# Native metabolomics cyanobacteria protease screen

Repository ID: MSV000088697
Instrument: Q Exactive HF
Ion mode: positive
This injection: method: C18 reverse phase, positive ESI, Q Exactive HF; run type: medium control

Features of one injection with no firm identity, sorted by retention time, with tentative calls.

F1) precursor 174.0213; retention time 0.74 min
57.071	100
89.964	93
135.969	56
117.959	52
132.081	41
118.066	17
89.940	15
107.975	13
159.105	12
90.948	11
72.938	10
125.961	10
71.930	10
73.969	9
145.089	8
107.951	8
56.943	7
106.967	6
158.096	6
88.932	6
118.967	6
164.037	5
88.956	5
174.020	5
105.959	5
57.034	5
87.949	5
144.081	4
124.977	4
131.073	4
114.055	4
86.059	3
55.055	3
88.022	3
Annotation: Reads as inorganic or metal-containing ion. (p = 0.80)

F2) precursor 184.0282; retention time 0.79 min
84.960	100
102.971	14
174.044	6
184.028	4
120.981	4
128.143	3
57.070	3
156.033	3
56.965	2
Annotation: Reads as inorganic or metal-containing ion. (p = 0.80)

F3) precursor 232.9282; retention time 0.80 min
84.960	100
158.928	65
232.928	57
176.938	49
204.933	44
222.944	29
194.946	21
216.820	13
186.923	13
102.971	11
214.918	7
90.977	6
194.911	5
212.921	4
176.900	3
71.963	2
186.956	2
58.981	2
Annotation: Reads as inorganic or metal-containing ion. (p = 0.80)

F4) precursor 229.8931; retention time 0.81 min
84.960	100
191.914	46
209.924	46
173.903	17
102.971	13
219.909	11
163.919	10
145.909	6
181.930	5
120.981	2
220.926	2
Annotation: Reads as inorganic or metal-containing ion. (p = 0.80)

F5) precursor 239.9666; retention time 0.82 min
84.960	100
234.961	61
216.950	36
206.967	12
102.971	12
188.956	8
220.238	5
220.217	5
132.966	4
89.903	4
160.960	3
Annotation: Reads as inorganic or metal-containing ion. (p = 0.80)

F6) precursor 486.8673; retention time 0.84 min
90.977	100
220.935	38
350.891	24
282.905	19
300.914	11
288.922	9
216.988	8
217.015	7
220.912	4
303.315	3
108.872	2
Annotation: Reads as inorganic or metal-containing ion. (p = 0.80)

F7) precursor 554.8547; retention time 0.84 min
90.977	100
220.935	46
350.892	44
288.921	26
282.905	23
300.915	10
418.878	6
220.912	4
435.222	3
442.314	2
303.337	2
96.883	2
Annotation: Reads as inorganic or metal-containing ion. (p = 0.80)

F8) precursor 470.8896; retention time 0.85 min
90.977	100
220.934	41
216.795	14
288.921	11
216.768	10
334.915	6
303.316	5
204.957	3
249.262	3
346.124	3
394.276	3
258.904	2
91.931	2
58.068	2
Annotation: Reads as inorganic or metal-containing ion. (p = 0.80)

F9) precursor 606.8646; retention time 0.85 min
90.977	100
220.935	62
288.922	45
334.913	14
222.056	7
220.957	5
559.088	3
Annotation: Reads as inorganic or metal-containing ion. (p = 0.80)

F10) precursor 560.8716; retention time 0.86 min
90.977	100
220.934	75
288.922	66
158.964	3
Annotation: Reads as inorganic or metal-containing ion. (p = 0.80)

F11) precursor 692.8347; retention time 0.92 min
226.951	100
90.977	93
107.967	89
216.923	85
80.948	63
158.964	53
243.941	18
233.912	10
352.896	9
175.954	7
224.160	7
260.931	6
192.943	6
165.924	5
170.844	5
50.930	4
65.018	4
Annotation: Reads as inorganic or metal-containing ion. (p = 0.80)

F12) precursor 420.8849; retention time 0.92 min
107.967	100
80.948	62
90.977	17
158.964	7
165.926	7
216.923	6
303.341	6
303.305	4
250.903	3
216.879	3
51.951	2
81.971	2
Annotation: Reads as inorganic or metal-containing ion. (p = 0.65)

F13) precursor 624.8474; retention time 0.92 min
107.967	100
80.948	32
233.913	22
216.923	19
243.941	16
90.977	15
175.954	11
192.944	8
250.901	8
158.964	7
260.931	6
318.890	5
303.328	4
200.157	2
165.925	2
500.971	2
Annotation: Reads as inorganic or metal-containing ion. (p = 0.80)

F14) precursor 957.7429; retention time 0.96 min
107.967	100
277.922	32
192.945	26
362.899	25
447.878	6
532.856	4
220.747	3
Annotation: Probably not a sample metabolite as such: salt cluster ion, N11O33Na12+. (p = 0.54)

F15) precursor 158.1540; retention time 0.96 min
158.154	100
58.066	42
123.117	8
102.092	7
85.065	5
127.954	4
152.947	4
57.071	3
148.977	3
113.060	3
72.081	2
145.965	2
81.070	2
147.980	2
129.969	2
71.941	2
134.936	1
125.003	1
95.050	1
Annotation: Likely 2,2,6,6-Tetramethyl-4-piperidinol, CC1(C)CC(O)CC(C)(C)N1 (C9H19NO, [M+H]+). (p = 0.74).
Peak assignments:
  57.071 C4H9+
  58.066 C3H8N+
  72.081 C4H10N+ loss of C5H10O
  81.070 C6H9+ loss of C3H11NO
  85.065 C5H9O+ loss of C4H11N
  102.092 C5H12NO+ loss of C4H8
  123.117 C9H15+ loss of H2O + NH3
  158.154 C9H20NO+ precursor
Possible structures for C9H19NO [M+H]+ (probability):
  0.74 2,2,6,6-Tetramethyl-4-piperidinol, CC1(C)CC(O)CC(C)(C)N1
  0.26 other

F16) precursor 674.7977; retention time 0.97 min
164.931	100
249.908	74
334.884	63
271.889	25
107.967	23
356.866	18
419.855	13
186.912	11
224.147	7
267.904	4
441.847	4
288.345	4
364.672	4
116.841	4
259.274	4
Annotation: Reads as inorganic or metal-containing ion. (p = 0.65)
